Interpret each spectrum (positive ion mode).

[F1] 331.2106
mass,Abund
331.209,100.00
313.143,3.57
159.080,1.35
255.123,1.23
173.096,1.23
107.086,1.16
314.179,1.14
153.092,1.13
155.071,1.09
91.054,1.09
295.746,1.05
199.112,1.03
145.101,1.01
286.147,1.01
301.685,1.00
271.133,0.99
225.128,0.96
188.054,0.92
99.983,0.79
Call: By mass alone: 155.071 C8H11O3+, 107.086 C8H11+, 91.054 C7H7+. Often a marker: 91.054 (benzyl or tropylium); isomers are possible. RT = 5.5 min

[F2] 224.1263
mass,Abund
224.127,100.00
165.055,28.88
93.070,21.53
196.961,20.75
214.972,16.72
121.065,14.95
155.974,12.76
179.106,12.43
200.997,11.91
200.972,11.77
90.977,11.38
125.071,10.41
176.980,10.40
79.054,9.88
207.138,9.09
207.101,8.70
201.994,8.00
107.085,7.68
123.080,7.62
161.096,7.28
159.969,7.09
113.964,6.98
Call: Ion formula probably C12H18NO3+. RT = 5.5 min

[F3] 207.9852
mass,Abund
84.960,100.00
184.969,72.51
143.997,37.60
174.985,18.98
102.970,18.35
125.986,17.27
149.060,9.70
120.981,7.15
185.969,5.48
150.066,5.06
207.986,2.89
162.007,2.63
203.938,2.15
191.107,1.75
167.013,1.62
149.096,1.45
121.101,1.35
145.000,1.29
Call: Likely inorganic or metal-containing ion. Confidence 0.80. RT = 5.5 min

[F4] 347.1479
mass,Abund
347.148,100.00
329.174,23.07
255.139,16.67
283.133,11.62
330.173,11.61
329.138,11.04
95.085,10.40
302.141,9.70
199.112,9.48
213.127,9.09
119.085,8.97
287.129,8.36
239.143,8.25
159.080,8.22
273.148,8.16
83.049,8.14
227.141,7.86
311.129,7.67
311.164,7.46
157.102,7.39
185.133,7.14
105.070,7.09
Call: Likely formula C19H22O6 ([M+H]+, ion C19H23O6+). Confidence 0.84. RT = 5.5 min.
Possible structures for C19H22O6 [M+H]+ (probability): Hallolactone A, CC(C)c1oc(=O)cc2c1CC1OC(=O)C3(C)C(O)C4OC4C2(C)C13 0.06; Gibberellic acid, C=C1CC23CC1(O)CCC2C12C=CC(O)C(C)(C(=O)O1)C2C3C(=O)O 0.05; not listed 0.89
Annotated peaks: 347.148 C19H23O6+ (precursor); 329.138 C19H21O5+ loss of H2O; 311.129 C19H19O4+ loss of 2 H2O; 287.129 C17H19O4+ loss of C2H4O2; 283.133 C18H19O3+ loss of CH2O2 + H2O; 273.148 C17H21O3+ loss of C2H2O3; 255.139 C17H19O2+ loss of C2H4O4; 239.143 C17H19O+ loss of C2H4O5; 213.127 C15H17O+ loss of C4H6O5; 199.112 C14H15O+ loss of C5H8O5; 185.133 C14H17+ loss of C5H6O6; 159.080 C11H11O+ loss of C8H12O5; 157.102 C12H13+ loss of C7H10O6; 119.085 C9H11+; 105.070 C8H9+; 95.085 C7H11+; 83.049 C5H7O+

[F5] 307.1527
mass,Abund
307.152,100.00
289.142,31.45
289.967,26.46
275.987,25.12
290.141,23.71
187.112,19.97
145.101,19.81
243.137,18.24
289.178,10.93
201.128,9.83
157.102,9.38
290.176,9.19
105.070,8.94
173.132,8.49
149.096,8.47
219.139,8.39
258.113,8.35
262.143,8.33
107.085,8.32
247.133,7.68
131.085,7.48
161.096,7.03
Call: Ion formula probably C17H23O5+. Class: Prenol lipids. Confidence 0.87. RT = 5.5 min.
Possible structures for C17H22O5 [M+H]+ (probability): Tenulin, CC1CC2OC(=O)C3(C)C2C(OC3(C)O)C2(C)C(=O)C=CC12 0.30; Heleniamarin, CC1CC2OC(=O)C3(C)C2C(OC3(C)O)C2(C)C(=O)CC=C12 0.03; not listed 0.67
Annotated peaks: 307.152 C17H23O5+ (precursor); 247.133 C15H19O3+ loss of C2H4O2; 243.137 C16H19O2+ loss of CH2O2 + H2O; 219.139 C14H19O2+ loss of C3H4O3; 201.128 C14H17O+ loss of C3H6O4; 187.112 C13H15O+ loss of C4H8O4; 173.132 C13H17+ loss of C4H6O5; 161.096 C11H13O+ loss of C6H10O4; 157.102 C12H13+ loss of C5H10O5; 149.096 C10H13O+ loss of C7H10O4; 145.101 C11H13+ loss of C6H10O5; 131.085 C10H11+ loss of C7H12O5; 107.085 C8H11+; 105.070 C8H9+

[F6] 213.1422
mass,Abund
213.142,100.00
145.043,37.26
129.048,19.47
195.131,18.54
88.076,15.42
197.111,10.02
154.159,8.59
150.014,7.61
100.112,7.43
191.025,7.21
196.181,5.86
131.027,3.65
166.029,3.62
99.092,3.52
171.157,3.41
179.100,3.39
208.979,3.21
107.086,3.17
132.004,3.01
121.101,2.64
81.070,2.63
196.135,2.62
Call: Precursor loses H2O to 195.131. By mass alone: 154.159 C10H20N+, 121.101 C9H13+, 107.086 C8H11+, 100.112 C6H14N+, 99.092 C5H11N2+, 81.070 C6H9+. RT = 5.5 min

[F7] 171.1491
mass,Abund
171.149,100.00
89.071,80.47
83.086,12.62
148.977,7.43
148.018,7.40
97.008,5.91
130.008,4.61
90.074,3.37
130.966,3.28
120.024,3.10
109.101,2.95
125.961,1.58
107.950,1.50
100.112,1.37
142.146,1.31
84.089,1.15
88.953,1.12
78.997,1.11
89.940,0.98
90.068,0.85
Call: Likely formula C9H18N2O ([M+H]+, ion C9H19N2O+). A better scan would help confirm this. Confidence 0.90. RT = 5.6 min.
Annotated peaks: 171.149 C9H19N2O+ (precursor); 89.071 C3H9N2O+ loss of C6H10; 83.086 C6H11+ loss of C3H8N2O

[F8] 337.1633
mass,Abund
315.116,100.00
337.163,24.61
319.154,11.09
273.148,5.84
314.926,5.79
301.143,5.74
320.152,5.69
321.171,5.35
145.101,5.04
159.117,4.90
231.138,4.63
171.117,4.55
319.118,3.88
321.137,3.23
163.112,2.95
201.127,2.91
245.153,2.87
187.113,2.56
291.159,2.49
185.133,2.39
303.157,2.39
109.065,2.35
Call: Likely formula C18H24O6 ([M+H]+, ion C18H25O6+). Some main peaks are unassigned, so the spectrum may be mixed. RT = 5.6 min

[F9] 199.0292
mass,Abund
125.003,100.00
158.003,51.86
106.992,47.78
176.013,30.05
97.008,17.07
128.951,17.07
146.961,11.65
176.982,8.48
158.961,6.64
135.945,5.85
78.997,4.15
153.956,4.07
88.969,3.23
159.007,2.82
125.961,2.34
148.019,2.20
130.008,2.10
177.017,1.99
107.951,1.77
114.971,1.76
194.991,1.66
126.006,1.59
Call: Likely inorganic or metal-containing ion. A better scan would help confirm this. Confidence 0.78. RT = 5.6 min

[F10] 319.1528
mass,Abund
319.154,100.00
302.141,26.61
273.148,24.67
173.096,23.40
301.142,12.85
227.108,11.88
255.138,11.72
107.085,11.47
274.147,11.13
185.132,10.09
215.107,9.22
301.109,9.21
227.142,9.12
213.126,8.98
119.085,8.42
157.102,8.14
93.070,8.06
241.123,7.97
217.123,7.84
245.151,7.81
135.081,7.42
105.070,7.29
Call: Likely formula C18H22O5 ([M+H]+, ion C18H23O5+). Confidence 0.76. RT = 5.6 min.
Annotated peaks: 319.154 C18H23O5+ (precursor); 301.142 C18H21O4+ loss of H2O; 273.148 C17H21O3+ loss of CH2O2; 255.138 C17H19O2+ loss of CH2O2 + H2O; 241.123 C16H17O2+ loss of C2H6O3; 227.142 C16H19O+ loss of C2H4O4; 217.123 C14H17O2+ loss of C4H6O3; 215.107 C14H15O2+ loss of C4H8O3; 185.132 C14H17+ loss of C4H6O5; 173.096 C12H13O+ loss of C6H10O4; 157.102 C12H13+ loss of C6H10O5; 135.081 C9H11O+ loss of C9H12O4; 119.085 C9H11+; 107.085 C8H11+; 105.070 C8H9+; 93.070 C7H9+

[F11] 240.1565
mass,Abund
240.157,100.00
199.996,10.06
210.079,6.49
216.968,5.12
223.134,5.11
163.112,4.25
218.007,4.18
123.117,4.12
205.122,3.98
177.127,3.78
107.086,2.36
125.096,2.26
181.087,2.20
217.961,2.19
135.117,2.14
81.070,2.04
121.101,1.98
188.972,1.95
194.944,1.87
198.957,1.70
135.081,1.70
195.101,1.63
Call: Unassigned. RT = 5.6 min

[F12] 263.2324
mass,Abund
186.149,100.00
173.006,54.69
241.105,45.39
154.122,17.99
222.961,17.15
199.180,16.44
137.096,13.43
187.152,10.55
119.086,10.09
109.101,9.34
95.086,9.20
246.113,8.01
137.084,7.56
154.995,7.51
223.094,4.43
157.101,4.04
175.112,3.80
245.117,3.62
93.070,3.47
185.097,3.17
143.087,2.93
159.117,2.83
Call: No annotation. RT = 5.6 min

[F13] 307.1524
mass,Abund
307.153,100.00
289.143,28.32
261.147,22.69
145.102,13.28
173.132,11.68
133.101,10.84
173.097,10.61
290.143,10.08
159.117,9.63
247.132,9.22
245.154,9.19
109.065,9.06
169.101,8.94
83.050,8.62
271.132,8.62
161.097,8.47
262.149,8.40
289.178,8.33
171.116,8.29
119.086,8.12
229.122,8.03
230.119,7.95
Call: Likely formula C17H22O5 ([M+H]+, ion C17H23O5+). Confidence 0.75. RT = 5.6 min.
Annotated peaks: 307.153 C17H23O5+ (precursor); 289.143 C17H21O4+ loss of H2O; 271.132 C17H19O3+ loss of 2 H2O; 261.147 C16H21O3+ loss of CH2O2; 247.132 C15H19O3+ loss of C2H4O2; 245.154 C16H21O2+ loss of CH2O3; 229.122 C15H17O2+ loss of C2H6O3; 173.132 C13H17+ loss of C4H6O5; 173.097 C12H13O+ loss of C5H10O4; 171.116 C13H15+ loss of C4H8O5; 169.101 C13H13+ loss of C4H10O5; 161.097 C11H13O+ loss of C6H10O4; 159.117 C12H15+ loss of C5H8O5; 145.102 C11H13+ loss of C6H10O5; 133.101 C10H13+ loss of C7H10O5; 119.086 C9H11+ loss of C8H12O5; 109.065 C7H9O+ loss of C10H14O4; 83.050 C5H7O+

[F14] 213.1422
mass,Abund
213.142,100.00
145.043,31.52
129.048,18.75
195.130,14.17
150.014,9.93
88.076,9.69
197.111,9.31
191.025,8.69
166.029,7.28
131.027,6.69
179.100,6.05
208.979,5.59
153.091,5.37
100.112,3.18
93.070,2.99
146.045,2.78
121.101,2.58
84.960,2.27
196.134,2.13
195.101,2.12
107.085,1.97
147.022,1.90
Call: By mass alone: 121.101 C9H13+, 107.085 C8H11+, 100.112 C6H14N+, 93.070 C7H9+. RT = 5.6 min

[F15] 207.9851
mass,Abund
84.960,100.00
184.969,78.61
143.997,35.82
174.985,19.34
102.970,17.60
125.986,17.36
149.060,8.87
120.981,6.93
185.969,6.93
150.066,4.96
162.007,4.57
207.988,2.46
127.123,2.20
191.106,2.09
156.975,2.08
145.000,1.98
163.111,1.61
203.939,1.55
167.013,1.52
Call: Likely inorganic or metal-containing ion. Confidence 0.80. RT = 5.6 min

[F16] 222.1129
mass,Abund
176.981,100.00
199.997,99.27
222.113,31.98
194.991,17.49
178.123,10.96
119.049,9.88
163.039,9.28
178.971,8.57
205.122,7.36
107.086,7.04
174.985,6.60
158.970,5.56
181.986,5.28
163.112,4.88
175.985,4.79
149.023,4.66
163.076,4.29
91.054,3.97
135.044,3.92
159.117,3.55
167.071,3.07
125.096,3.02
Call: Composition C12H16NO3+; not identified further. A better scan would help confirm this. Some main peaks are unassigned, so the spectrum may be mixed. RT = 5.7 min

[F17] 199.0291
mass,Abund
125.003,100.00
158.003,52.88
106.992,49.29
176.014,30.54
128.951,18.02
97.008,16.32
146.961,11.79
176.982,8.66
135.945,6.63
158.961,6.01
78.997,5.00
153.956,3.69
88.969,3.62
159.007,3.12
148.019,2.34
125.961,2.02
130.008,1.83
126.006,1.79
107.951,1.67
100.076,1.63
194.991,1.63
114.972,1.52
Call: Likely inorganic or metal-containing ion. A better scan would help confirm this. Confidence 0.78. RT = 5.7 min

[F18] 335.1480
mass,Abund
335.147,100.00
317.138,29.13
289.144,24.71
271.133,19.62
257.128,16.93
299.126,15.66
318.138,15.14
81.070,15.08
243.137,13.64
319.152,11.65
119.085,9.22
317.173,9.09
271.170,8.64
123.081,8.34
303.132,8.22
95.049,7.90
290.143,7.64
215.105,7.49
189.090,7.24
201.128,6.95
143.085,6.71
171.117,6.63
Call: Likely formula C18H22O6 ([M+H]+, ion C18H23O6+). Confidence 0.79. RT = 5.7 min.
Annotated peaks: 335.147 C18H23O6+ (precursor); 317.138 C18H21O5+ loss of H2O; 289.144 C17H21O4+ loss of CH2O2; 271.133 C17H19O3+ loss of CH2O2 + H2O; 201.128 C14H17O+ loss of C4H6O5; 171.117 C13H15+ loss of C5H8O6; 143.085 C11H11+ loss of C7H12O6; 123.081 C8H11O+; 119.085 C9H11+; 95.049 C6H7O+; 81.070 C6H9+

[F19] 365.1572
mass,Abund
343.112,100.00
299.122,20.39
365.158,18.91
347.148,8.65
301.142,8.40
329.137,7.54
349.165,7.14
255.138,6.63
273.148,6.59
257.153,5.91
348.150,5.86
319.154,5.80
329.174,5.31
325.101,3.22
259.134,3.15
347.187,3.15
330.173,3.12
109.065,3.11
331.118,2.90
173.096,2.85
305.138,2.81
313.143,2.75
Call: Ion formula probably C19H25O7+. Some main peaks are unassigned, so the spectrum may be mixed. RT = 5.7 min

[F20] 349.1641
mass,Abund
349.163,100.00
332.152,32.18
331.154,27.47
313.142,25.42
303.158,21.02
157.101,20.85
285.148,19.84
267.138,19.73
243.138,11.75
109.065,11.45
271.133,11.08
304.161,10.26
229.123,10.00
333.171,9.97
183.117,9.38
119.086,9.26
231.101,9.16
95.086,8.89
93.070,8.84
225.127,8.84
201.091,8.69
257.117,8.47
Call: Likely formula C19H24O6 ([M+H]+, ion C19H25O6+). Confidence 0.84. RT = 5.7 min.
Possible structures for C19H24O6 [M+H]+ (probability): Abyssomicin I, CC1CCC(=O)C2=C3OC4(C)C(C)CC3(OC2=O)C(C=CC1O)C4O 0.06; C=C(C)C1CC=C2C(=O)OC(CC3(C)CC(=O)C(CC(=O)C1)O3)C2O 0.05; Eurycomalactone, CC1=CC(=O)C(O)C2(C)C1CC(=O)C1(C)C3C(=O)OC(C3C)C(O)C12 0.04; Abybetaomicin D, CC1CC(C)C(O)=C2C(=O)OC34CC(C)C5OC23C(CC4C5O)C1=O 0.03; not listed 0.82
Annotated peaks: 349.163 C19H25O6+ (precursor); 331.154 C19H23O5+ loss of H2O; 303.158 C18H23O4+ loss of CH2O2; 285.148 C18H21O3+ loss of CH2O2 + H2O; 271.133 C17H19O3+ loss of C2H6O3; 267.138 C18H19O2+ loss of CH6O4; 257.117 C16H17O3+ loss of C3H8O3; 243.138 C16H19O2+ loss of C3H6O4; 231.101 C14H15O3+ loss of C5H10O3; 229.123 C15H17O2+ loss of C4H8O4; 225.127 C16H17O+ loss of C3H8O5; 201.091 C13H13O2+ loss of C6H12O4; 183.117 C14H15+ loss of C5H10O6; 157.101 C12H13+ loss of C7H12O6; 119.086 C9H11+; 109.065 C7H9O+; 95.086 C7H11+; 93.070 C7H9+

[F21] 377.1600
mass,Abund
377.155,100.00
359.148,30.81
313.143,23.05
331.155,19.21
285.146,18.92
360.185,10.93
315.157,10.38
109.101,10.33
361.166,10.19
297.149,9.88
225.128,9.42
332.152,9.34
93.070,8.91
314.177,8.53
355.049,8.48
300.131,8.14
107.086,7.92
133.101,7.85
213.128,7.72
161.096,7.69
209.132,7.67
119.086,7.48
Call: Precursor loses CH2O2 to 331.155. By mass alone: 133.101 C10H13+, 119.086 C9H11+, 109.101 C8H13+, 107.086 C8H11+, 93.070 C7H9+. RT = 5.7 min

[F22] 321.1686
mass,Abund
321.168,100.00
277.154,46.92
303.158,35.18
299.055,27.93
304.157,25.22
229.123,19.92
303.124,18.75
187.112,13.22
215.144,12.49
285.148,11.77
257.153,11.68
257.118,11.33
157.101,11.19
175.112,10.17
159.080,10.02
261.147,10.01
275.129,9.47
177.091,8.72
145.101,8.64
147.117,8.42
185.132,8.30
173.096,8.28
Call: Likely formula C18H24O5 ([M+H]+, ion C18H25O5+). Confidence 0.84. RT = 5.7 min.
Annotated peaks: 321.168 C18H25O5+ (precursor); 303.158 C18H23O4+ loss of H2O; 285.148 C18H21O3+ loss of 2 H2O; 275.129 C16H19O4+ loss of C2H6O; 261.147 C16H21O3+ loss of C2H4O2; 257.153 C17H21O2+ loss of CH2O2 + H2O; 257.118 C16H17O3+ loss of C2H8O2; 229.123 C15H17O2+ loss of C3H8O3; 215.144 C15H19O+ loss of C3H6O4; 187.112 C13H15O+ loss of C5H10O4; 185.132 C14H17+ loss of C4H8O5; 177.091 C11H13O2+ loss of C7H12O3; 175.112 C12H15O+ loss of C6H10O4; 173.096 C12H13O+ loss of C6H12O4; 159.080 C11H11O+ loss of C7H14O4; 157.101 C12H13+ loss of C6H12O5; 147.117 C11H15+ loss of C7H10O5; 145.101 C11H13+ loss of C7H12O5

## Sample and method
Source given for the study: environmental samples
Mass spectrometer: Q Exactive
Preparation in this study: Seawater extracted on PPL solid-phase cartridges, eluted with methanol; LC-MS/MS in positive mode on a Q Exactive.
Extract: PPL solid-phase extraction
Material: seawater dissolved organic matter
Method: positive mode
Data set: Marine DOM Hawaii K-Bay Survey
